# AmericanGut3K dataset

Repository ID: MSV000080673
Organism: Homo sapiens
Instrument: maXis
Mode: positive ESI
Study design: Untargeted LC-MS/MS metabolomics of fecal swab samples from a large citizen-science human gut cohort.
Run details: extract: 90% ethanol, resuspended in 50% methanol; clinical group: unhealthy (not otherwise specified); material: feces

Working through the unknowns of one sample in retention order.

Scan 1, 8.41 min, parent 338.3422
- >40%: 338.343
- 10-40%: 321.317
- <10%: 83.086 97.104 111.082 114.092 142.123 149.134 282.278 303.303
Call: Composition C22H44NO+; not identified further. A better scan would help confirm this.

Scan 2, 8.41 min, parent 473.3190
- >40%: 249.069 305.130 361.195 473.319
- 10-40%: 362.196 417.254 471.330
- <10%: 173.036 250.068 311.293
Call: Likely formula C29H45O3P ([M+H]+, ion C29H46O3P+).

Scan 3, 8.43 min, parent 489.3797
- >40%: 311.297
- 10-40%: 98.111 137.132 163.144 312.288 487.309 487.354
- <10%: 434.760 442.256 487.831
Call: Composition C27H53O7+; not identified further. A better scan would help confirm this.

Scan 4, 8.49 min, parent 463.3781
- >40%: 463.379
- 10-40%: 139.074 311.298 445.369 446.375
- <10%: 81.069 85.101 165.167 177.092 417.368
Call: Composition C29H51O4+; not identified further.

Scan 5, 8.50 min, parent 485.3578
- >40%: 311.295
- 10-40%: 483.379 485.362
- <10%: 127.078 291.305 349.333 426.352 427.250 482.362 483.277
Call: Best ion formula, uncertain: C29H50NaO4+. This ion alone may not settle the call.
Fragment ions: 291.305 C21H39+ (C8H11NaO4 lost); 311.295 C20H39O2+ (C9H11NaO2 lost); 485.362 C29H50NaO4+ (precursor)

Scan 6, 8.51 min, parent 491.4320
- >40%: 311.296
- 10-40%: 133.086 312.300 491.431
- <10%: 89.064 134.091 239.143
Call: Composition C28H59O6+; not identified further. A better scan would help confirm this. Some main peaks are unassigned, so the spectrum may be mixed.

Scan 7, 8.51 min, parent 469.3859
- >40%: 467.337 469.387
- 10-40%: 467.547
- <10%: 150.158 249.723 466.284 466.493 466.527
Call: Best ion formula, uncertain: C26H54NaO5+. This ion alone may not settle the call. Some main peaks are unassigned, so the spectrum may be mixed.

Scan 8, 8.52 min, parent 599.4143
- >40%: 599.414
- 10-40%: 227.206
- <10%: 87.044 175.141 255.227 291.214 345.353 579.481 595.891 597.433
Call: Best ion formula, uncertain: C33H59O9+. A better scan would help confirm this.

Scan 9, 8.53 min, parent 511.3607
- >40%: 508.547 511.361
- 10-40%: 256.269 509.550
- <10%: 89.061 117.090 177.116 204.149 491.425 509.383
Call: Best ion formula, uncertain: C27H52NaO7+. This ion alone may not settle the call.

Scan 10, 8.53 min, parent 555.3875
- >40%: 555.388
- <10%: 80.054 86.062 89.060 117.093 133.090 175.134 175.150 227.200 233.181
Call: Composition C29H56NaO8+; not identified further. This ion alone may not settle the call.

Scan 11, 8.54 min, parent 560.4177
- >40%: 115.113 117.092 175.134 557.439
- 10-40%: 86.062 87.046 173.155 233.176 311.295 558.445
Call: By mass alone: 117.092 C6H13O2+.

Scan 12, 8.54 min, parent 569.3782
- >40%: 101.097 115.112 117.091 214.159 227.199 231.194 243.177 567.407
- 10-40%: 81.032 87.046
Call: By mass alone: 115.112 C7H15O+, 101.097 C6H13O+.

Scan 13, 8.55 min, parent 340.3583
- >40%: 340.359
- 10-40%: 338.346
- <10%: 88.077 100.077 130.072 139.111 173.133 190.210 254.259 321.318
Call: Best ion formula, uncertain: C22H46NO+. A better scan would help confirm this.

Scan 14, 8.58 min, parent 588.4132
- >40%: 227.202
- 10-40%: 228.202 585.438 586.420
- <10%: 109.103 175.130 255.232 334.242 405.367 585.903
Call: Best ion formula, uncertain: C31H58NO9+. A better scan would help confirm this.

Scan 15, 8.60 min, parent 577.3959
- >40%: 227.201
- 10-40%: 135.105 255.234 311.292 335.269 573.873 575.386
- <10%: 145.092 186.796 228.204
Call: Best ion formula, uncertain: C30H57O10+. A better scan would help confirm this.
Candidates for C30H56O10 [M+H]+, with the chance of each: CCCCCCCCCCCC(O)CC(=O)OC(CCCCCCC)CC(=O)OC1OC(CO)C(O)C(O)C1O: 0.09; C=C(C)C(=O)OCCOCCOCCOCCOCCOCCOCCOC(=O)CCCCCCCCCCC: 0.07; CCCCCCCCCCCC(CC(=O)OC(=O)CC(O)CCCCCCC)OC1OC(CO)C(O)C(O)C1O: 0.05; other: 0.79
Fragment ions: 227.201 C14H27O2+; 311.292 C20H39O2+

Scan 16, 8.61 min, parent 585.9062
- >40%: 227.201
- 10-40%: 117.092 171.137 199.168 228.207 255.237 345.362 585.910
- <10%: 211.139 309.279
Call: By mass alone: 117.092 C6H13O2+.

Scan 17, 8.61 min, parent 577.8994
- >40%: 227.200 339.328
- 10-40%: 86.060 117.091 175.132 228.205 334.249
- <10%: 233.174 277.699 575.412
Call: By mass alone: 86.060 C4H8NO+.

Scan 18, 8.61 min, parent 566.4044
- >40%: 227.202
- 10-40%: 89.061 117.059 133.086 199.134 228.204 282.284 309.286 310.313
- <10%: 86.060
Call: By mass alone: 86.060 C4H8NO+.

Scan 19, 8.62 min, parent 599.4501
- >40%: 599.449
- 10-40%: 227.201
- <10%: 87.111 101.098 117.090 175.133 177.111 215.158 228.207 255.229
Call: Best ion formula, uncertain: C34H63O8+. A better scan would help confirm this.
Fragment ions: 117.090 C6H13O2+; 175.133 C9H19O3+; 227.201 C14H27O2+; 599.449 C34H63O8+ (precursor)

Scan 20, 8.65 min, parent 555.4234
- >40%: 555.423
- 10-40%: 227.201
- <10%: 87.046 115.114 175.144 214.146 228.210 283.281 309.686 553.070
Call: Best ion formula, uncertain: C30H60NaO7+.
Fragment ions: 227.201 C14H27O2+; 555.423 C30H60NaO7+ (precursor)

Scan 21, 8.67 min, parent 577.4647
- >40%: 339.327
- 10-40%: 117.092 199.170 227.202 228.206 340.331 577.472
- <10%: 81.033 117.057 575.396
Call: Best ion formula, uncertain: C32H65O8+. A better scan would help confirm this.
Candidates for C32H64O8 [M+H]+, with the chance of each: CCCCCCCCCCCCCCCCCC(=O)OCCCCOCCOCCOCCOCCOCCO: 0.10; CCCCCCCCC=CCCCCCCCCOCCOCCOCCOCCOCCOCCOCCO: 0.03; other: 0.87
Fragment ions: 81.033 C5H5O+; 199.170 C12H23O2+; 339.327 C22H43O2+; 577.472 C32H65O8+ (precursor)

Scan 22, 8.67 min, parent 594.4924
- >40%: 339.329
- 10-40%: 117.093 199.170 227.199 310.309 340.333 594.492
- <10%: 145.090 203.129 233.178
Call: Best ion formula, uncertain: C32H68NO8+. This ion alone may not settle the call.

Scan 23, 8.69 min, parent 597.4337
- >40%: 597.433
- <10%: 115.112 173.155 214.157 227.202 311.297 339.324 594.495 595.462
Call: Best ion formula, uncertain: C32H62NaO8+. This ion alone may not settle the call.

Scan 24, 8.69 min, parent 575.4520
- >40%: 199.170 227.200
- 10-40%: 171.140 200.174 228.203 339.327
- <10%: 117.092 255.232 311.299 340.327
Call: Composition C32H63O8+; not identified further. A better scan would help confirm this.
Candidates for C32H62O8 [M+H]+, with the chance of each: CCCCCCCCCCCC(=O)OCCOCCOCCOCCOCCOC(=O)CCCCCCCCC: 0.10; other: 0.90
Fragment ions: 117.092 C6H13O2+; 199.170 C12H23O2+; 227.200 C14H27O2+; 255.232 C16H31O2+; 339.327 C22H43O2+

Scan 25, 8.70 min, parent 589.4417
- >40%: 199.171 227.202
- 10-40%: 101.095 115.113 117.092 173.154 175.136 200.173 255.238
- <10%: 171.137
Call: Best ion formula, uncertain: C36H61O6+. A better scan would help confirm this.

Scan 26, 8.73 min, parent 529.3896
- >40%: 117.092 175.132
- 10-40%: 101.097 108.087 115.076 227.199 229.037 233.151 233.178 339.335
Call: Best ion formula, uncertain: C33H53O5+. A better scan would help confirm this.
Fragment ions: 115.076 C6H11O2+; 117.092 C6H13O2+; 175.132 C9H19O3+; 227.199 C14H27O2+

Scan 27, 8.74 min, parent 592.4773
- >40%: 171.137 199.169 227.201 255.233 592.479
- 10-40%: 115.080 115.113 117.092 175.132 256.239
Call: Best ion formula, uncertain: C32H66NO8+. This ion alone may not settle the call.
Fragment ions: 171.137 C10H19O2+; 175.132 C9H19O3+; 199.169 C12H23O2+; 227.201 C14H27O2+; 255.233 C16H31O2+; 592.479 C32H66NO8+ (precursor)

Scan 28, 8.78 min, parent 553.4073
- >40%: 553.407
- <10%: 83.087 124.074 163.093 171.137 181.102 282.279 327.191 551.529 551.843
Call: Composition C30H58NaO7+; not identified further. This ion alone may not settle the call.

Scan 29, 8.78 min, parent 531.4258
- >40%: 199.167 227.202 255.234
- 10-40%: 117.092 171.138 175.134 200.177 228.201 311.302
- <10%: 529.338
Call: Composition C30H59O7+; not identified further. A better scan would help confirm this.

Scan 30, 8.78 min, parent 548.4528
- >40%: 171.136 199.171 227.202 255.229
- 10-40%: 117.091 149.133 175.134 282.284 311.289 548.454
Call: Best ion formula, uncertain: C30H62NO7+. A better scan would help confirm this.

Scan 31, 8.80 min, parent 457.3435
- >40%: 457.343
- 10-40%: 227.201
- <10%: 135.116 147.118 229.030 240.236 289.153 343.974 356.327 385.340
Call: Best ion formula, uncertain: C28H45N2O3+. A better scan would help confirm this.

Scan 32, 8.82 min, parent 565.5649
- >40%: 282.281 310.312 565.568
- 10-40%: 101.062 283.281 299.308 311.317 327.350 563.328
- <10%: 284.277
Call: Composition C36H73N2O2+; not identified further. A better scan would help confirm this.

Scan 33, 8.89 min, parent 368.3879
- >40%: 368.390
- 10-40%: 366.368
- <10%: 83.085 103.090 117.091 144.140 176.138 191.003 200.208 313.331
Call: Best ion formula, uncertain: C24H50NO+. A better scan would help confirm this.

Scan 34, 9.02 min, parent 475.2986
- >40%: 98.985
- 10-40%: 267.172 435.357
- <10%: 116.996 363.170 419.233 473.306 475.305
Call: Best ion formula, uncertain: C28H44O4P+. A better scan would help confirm this.
